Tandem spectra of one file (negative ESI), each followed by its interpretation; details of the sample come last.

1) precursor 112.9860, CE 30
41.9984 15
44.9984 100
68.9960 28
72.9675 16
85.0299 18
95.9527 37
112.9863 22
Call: Ion formula C2F3O2-; adduct and structure open. Much of the strong signal is not assigned to this ion. Retention time: 1.7 min.

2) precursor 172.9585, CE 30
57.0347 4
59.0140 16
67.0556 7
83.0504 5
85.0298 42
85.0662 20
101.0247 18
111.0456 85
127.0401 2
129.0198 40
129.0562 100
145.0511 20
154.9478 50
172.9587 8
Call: Losses from the precursor: H2O to 154.9478. The spectrum may be mixed. Retention time: 1.7 min.

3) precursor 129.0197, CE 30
59.0141 100 C2H3O2- (loss of C3H2O2)
70.8987 39
85.0293 47 C4H5O2- (loss of CO2)
87.9210 34
105.8523 38
Call: C5H5O4-; most likely C5H6O4 as [M-H]-. No structure assigned. The spectrum may be mixed. Retention time: 1.7 min.

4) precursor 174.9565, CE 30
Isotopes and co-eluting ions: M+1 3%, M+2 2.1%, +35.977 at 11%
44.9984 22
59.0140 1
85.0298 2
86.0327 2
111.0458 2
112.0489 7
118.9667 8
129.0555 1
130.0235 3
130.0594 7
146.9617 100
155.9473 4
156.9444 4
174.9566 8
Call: Likely inorganic or metal-containing ion. This scan alone may not settle the call. Retention time: 1.7 min.

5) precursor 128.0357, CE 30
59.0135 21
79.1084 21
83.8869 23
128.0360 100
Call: C5H6NO3-; most likely C5H7NO3 as [M-H]-. No structure assigned. Retention time: 1.7 min.

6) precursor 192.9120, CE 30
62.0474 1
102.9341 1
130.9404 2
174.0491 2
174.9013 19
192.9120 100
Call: Likely inorganic or metal-containing ion. Retention time: 1.7 min.

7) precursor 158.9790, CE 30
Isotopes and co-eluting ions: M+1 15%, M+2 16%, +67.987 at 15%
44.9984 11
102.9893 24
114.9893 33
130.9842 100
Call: Reads as magnesium adduct ion (MgC3H3O6-). Retention time: 1.7 min.

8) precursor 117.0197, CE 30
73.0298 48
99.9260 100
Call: C4H5O4-; most likely C4H6O4 as [M-H]-. No structure assigned. The spectrum may be mixed. Retention time: 1.7 min.

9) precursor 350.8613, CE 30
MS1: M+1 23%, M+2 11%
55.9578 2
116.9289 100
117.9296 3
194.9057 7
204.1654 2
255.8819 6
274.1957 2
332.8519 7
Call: Likely inorganic or metal-containing ion. Retention time: 1.7 min.

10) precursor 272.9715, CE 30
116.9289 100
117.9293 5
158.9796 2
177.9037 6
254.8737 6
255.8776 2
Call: Likely inorganic or metal-containing ion. The spectrum may be mixed. Retention time: 1.7 min.

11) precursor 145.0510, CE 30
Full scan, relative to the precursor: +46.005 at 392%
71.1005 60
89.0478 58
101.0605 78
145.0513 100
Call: Ion formula C6H9O4-; adduct and structure open. Retention time: 1.7 min.

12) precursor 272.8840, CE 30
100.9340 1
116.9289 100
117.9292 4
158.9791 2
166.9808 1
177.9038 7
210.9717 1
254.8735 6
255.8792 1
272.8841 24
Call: Likely inorganic or metal-containing ion. Retention time: 1.7 min.

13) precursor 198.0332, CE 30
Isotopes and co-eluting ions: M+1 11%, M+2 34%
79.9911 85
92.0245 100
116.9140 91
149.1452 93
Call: Ion formula C9H9ClNO2-; adduct and structure open. This scan alone may not settle the call. Much of the strong signal is not assigned to this ion. Retention time: 1.7 min.

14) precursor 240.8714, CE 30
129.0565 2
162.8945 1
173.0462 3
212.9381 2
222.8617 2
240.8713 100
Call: Likely inorganic or metal-containing ion. Retention time: 1.7 min.

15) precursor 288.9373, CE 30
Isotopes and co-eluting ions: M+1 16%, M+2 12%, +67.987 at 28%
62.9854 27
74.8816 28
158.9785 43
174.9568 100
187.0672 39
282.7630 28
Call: Likely inorganic or metal-containing ion. Retention time: 1.7 min.

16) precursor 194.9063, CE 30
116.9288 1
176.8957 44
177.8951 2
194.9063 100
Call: Likely inorganic or metal-containing ion. Retention time: 1.8 min.

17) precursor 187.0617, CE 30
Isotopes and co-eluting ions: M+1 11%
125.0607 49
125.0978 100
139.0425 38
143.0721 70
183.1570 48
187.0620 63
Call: C8H11O5-; most likely C8H12O5 as [M-H]-. No structure assigned. Retention time: 1.8 min.

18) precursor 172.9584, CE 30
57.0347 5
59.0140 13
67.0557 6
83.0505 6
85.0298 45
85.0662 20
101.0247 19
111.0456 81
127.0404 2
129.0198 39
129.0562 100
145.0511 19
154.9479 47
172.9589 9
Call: Losses from the precursor: H2O to 154.9479. The spectrum may be mixed. Retention time: 1.8 min.

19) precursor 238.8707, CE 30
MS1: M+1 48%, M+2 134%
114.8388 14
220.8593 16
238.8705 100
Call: Likely inorganic or metal-containing ion. This scan alone may not settle the call. Retention time: 1.8 min.

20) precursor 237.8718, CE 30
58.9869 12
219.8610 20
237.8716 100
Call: Likely inorganic or metal-containing ion. This scan alone may not settle the call. Retention time: 1.8 min.

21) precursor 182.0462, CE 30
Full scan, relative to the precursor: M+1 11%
41.9319 37
138.0568 100 C7H8NO2- (loss of CO2)
182.0467 45 C8H8NO4- precursor
Call: C8H8NO4-; most likely C8H9NO4 as [M-H]-. No structure assigned. This scan alone may not settle the call. Retention time: 1.8 min.
Chance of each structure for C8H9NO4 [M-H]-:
  Dihydroxyphenylglycine, NC(C(=O)O)c1cc(O)cc(O)c1 30%
  something else 70%

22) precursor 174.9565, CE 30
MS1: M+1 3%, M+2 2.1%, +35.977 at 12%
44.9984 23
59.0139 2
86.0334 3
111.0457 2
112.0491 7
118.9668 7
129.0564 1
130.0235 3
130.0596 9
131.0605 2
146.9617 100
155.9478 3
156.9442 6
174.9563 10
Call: Likely inorganic or metal-containing ion. This scan alone may not settle the call. Retention time: 1.8 min.

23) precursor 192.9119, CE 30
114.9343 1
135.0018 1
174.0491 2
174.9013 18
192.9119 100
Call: Likely inorganic or metal-containing ion. Retention time: 1.8 min.

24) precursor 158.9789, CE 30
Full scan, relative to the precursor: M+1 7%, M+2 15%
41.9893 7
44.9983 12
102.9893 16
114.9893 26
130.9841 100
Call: Reads as magnesium adduct ion (MgC3H3O6-). Retention time: 1.8 min.

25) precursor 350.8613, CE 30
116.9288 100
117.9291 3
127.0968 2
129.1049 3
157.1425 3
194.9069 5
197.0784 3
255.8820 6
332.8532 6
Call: Likely inorganic or metal-containing ion. Retention time: 1.8 min.

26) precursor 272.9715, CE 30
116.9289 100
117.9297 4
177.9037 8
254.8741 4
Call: Likely inorganic or metal-containing ion. The spectrum may be mixed. Retention time: 1.8 min.

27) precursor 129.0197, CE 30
46.0677 41
57.0350 53 C3H5O- (loss of C2O3)
59.0141 100 C2H3O2- (loss of C3H2O2)
71.0214 51
74.1021 43
Call: C5H5O4-; most likely C5H6O4 as [M-H]-. No structure assigned. The spectrum may be mixed. Retention time: 1.8 min.

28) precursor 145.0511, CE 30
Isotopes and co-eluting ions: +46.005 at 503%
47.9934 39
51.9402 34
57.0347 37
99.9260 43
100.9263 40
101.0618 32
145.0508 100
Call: Ion formula C6H9O4-; adduct and structure open. Retention time: 1.8 min.

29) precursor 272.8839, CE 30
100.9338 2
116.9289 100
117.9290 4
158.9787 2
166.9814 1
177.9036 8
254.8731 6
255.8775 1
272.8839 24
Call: Likely inorganic or metal-containing ion. Retention time: 1.8 min.

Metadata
MS platform: Thermo Orbitrap Exploris 120
Group: thermophile
Treatment: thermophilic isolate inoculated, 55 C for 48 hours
Strain: isolate GR1
Material: sterilized milk culture
Method: negative ion mode
This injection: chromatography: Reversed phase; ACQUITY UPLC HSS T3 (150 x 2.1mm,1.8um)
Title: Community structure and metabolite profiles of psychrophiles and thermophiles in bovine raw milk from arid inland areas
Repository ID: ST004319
